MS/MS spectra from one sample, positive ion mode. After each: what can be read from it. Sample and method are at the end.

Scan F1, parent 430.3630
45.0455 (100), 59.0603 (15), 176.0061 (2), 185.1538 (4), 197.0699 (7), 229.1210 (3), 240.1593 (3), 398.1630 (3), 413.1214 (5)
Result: Small ions: 59.0603 C2H7N2+. Ranked ion formulas (unconfirmed): C23H48N3O4+, score 0.57. If right, neutral C23H47N3O4, [M+H]+. Elutes at 1539 s.

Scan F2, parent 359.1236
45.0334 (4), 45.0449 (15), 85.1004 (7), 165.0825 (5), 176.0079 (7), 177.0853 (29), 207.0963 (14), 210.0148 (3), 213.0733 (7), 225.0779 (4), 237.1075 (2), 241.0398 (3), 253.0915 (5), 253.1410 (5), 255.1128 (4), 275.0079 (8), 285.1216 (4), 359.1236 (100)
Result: Small ions: 85.1004 C6H13+, 45.0334 C2H5O+. Elutes at 1551 s.

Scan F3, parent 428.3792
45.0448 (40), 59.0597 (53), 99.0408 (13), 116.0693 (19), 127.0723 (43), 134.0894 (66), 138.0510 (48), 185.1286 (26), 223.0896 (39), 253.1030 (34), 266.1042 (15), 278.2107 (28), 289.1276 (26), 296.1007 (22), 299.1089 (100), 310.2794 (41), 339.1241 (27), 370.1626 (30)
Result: Small ions: 59.0597 C2H7N2+. Elutes at 1560 s.

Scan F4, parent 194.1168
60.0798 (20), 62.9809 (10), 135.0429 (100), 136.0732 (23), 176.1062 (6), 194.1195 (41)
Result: C11H16NO2+; most likely C11H15NO2 as [M+H]+. No structure assigned. Elutes at 1583 s.
Ranked candidates for C11H15NO2 [M+H]+: 2-phenyl-2-(propan-2-ylamino)acetic acid, CC(C)NC(C(=O)O)c1ccccc1: 0.12; 1,3-Benzodioxolylbutanamine, CCC(N)Cc1ccc2c(c1)OCO2: 0.03; not listed: 0.85
Peak assignments: 176.1062: C11H14NO+ (H2O lost); 135.0429: C8H7O2+ (C3H9N lost); 60.0798: C3H10N+ (C8H6O2 lost)

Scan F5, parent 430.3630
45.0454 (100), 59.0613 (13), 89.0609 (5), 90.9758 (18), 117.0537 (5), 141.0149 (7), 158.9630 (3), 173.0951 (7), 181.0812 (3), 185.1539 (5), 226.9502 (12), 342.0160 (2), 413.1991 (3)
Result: Small ions: 117.0537 C5H9O3+. Ranked ion formulas (unconfirmed): C23H48N3O4+, score 0.14. Elutes at 1608 s.

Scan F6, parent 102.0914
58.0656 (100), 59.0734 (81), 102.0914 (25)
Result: [M]+ of C5H12NO; probably Glycine betaine aldehyde, C[N+](C)(C)CC=O or a near isomer. Elutes at 1615 s.
Ranked candidates for C5H12NO [M]+: Glycine betaine aldehyde, C[N+](C)(C)CC=O: 0.47; not listed: 0.53
Peak assignments: 102.0914: C5H12NO+ precursor; 58.0656: C3H8N+ (C2H4O lost)

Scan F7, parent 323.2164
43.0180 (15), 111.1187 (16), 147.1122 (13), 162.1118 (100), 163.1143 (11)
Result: Possibly a dimer of the ion at 162.1118. Small ions: 147.1122 C6H15N2O2+, 43.0180 C2H3O+. Ranked ion formulas (unconfirmed): C14H31N2O6+, score 0.36. Elutes at 1617 s.

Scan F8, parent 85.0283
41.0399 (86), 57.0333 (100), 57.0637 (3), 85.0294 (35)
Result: C4H5O2+; most likely C4H4O2 as [M+H]+. No structure assigned. Elutes at 1618 s.
Ranked candidates for C4H4O2 [M+H]+: 2(5H)-Furanone, O=C1C=CCO1: 0.36; not listed: 0.64
Peak assignments: 57.0333: C3H5O+ (CO lost)

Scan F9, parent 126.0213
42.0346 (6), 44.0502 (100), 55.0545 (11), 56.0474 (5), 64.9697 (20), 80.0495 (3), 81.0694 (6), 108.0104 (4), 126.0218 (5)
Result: Likely Taurine, NCCS(=O)(=O)O (C2H7NO3S, [M+H]+). Class: Organic sulfonic acids and derivatives. Elutes at 1649 s.
Ranked candidates for C2H7NO3S [M+H]+: Taurine, NCCS(=O)(=O)O: 0.79; not listed: 0.21
Peak assignments: 126.0218: C2H8NO3S+ precursor; 108.0104: C2H6NO2S+ (H2O lost); 64.9697: HO2S+ (C2H7NO lost); 44.0502: C2H6N+ (H2O3S lost); 42.0346: C2H4N+ (H4O3S lost)

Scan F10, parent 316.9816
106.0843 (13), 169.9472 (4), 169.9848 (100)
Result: Likely inorganic or metal-containing ion. Elutes at 1652 s.

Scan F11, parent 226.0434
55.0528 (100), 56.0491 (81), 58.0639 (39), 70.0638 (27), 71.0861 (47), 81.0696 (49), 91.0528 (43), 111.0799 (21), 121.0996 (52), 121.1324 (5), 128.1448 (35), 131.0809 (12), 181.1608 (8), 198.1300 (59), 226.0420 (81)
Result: Not annotated. Elutes at 1729 s.

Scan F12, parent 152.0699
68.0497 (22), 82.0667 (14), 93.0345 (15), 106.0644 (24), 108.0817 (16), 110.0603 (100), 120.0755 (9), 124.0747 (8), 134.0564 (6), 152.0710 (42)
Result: Likely Acetaminophen, CC(=O)Nc1ccc(O)cc1 (C8H9NO2, [M+H]+). Elutes at 1829 s.
Ranked candidates for C8H9NO2 [M+H]+: Acetaminophen, CC(=O)Nc1ccc(O)cc1: 0.79; not listed: 0.21
Peak assignments: 152.0710: C8H10NO2+ precursor; 124.0747: C7H10NO+ (CO lost); 110.0603: C6H8NO+ (C2H2O lost); 106.0644: C7H8N+ (CH2O2 lost); 68.0497: C4H6N+ (C4H4O2 lost)

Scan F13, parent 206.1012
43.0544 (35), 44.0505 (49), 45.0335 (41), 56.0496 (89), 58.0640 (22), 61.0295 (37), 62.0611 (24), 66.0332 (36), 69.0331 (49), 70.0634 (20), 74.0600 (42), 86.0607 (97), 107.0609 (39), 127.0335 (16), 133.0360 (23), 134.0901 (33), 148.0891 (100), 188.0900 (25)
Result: Tentative composition C8H16NO5+. Elutes at 1937 s.
Peak assignments: 86.0607: C4H8NO+ (C4H8O4 lost); 74.0600: C3H8NO+ (C5H8O4 lost); 69.0331: C4H5O+ (C4H11NO4 lost); 66.0332: C4H4N+ (C4H12O5 lost); 58.0640: C3H8N+ (C5H8O5 lost); 56.0496: C3H6N+ (C5H10O5 lost); 45.0335: C2H5O+ (C6H11NO4 lost); 43.0544: C3H7+ (C5H9NO5 lost)

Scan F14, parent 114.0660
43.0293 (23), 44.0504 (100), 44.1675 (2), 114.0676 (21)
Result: Likely Creatinine, CN1CC(=O)NC1=N (C4H7N3O, [M+H]+). Elutes at 1943 s.
Ranked candidates for C4H7N3O [M+H]+: Creatinine, CN1CC(=O)NC1=N: 0.71; not listed: 0.29
Peak assignments: 44.0504: C2H6N+ (C2H2N2O lost)

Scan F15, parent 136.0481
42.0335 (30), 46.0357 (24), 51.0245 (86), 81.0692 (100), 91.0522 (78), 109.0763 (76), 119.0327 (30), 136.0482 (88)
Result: Ion formula C4H7N3NaO+; adduct and structure open. This ion alone may not settle the call. Some main peaks are unassigned, so the spectrum may be mixed. Elutes at 1944 s.

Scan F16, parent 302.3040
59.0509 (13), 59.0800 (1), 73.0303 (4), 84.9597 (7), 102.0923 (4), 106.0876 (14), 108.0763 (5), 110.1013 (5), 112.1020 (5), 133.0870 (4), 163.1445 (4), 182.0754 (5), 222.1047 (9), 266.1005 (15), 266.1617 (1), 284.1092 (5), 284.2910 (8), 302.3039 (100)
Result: Tentative composition C18H40NO2+. Elutes at 2022 s.

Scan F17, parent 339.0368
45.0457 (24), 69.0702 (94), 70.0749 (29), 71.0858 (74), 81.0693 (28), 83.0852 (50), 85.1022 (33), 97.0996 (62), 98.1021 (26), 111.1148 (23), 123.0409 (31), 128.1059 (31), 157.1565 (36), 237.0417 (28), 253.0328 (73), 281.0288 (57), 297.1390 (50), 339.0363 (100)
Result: Small ions: 83.0852 C6H11+, 81.0693 C6H9+, 71.0858 C5H11+, 69.0702 C5H9+. Elutes at 2266 s.

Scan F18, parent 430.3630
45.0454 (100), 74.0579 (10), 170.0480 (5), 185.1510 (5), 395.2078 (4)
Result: Ranked ion formulas (unconfirmed): C23H48N3O4+, score 0.09. Elutes at 2323 s.

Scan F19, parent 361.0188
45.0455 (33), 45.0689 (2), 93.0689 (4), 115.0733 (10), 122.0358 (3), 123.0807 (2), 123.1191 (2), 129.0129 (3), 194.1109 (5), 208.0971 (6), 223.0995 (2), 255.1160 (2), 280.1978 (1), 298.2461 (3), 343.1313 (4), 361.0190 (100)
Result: Small ions: 93.0689 C7H9+, 45.0689 C3H9+. Elutes at 2341 s.

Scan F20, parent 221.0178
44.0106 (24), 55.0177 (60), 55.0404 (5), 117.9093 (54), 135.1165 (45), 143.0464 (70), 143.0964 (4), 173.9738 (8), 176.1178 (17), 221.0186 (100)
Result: Small ions: 55.0177 C3H3O+. Elutes at 2449 s.

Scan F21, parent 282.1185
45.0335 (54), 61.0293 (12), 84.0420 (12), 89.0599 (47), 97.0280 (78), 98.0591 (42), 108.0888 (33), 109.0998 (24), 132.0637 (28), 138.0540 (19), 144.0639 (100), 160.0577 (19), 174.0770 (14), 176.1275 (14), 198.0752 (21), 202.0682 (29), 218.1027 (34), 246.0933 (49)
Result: Tentative composition C11H16N5O4+. Elutes at 2519 s.
Peak assignments: 218.1027: C10H12N5O+ (CH2O2 + H2O lost); 202.0682: C6H10N4O4+•; 198.0752: C9H12NO4+ (C2H4N4 lost); 174.0770: C8H8N5+ (C3H8O4 lost); 138.0540: C7H8NO2+ (C4H8N4O2 lost); 98.0591: C5H8NO+ (C6H8N4O3 lost); 97.0280: C5H5O2+ (C6H11N5O2 lost); 89.0599: C4H9O2+ (C7H7N5O2 lost); 61.0293: C2H5O2+; 45.0335: C2H5O+

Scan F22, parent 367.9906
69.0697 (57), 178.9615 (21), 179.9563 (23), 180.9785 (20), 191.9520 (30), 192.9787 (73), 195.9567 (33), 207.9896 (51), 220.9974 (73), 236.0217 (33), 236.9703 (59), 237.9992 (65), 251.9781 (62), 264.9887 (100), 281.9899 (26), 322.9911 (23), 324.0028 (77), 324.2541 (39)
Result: Neutral losses: CO2 to 324.0028, C3H2O3 to 281.9899. Small ions: 69.0697 C5H9+. Elutes at 2521 s.

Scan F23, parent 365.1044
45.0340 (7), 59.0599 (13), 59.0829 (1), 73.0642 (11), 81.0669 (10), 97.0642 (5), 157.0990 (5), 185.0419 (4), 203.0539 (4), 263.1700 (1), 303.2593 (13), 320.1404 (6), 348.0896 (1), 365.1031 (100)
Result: Neutral losses: C6H12O6 to 185.0419. Small ions: 59.0599 C2H7N2+, 45.0340 C2H5O+. Elutes at 2541 s.

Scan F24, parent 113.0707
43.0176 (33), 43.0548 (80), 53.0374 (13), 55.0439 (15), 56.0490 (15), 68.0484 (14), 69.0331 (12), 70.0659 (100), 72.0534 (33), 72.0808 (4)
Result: C5H9N2O+; most likely C5H8N2O as [M+H]+. No structure assigned. Elutes at 2581 s.
Peak assignments: 70.0659: C4H8N+ (HNCO lost); 69.0331: C4H5O+ (CH4N2 lost); 68.0484: C4H6N+ (CH3NO lost); 56.0490: C3H6N+ (C2H3NO lost); 43.0548: C3H7+ (C2H2N2O lost); 43.0176: C2H3O+ (C3H6N2 lost)

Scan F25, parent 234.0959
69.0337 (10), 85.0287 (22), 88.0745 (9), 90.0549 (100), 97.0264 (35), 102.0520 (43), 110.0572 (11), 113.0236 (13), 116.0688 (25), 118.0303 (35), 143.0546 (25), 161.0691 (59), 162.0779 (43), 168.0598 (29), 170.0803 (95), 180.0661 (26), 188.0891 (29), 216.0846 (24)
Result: Ion formula C9H16NO6+; adduct and structure open. Elutes at 2599 s.

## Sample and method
Source: Homo sapiens
Acquired on: 6545 Q-TOF LC/MS
Project: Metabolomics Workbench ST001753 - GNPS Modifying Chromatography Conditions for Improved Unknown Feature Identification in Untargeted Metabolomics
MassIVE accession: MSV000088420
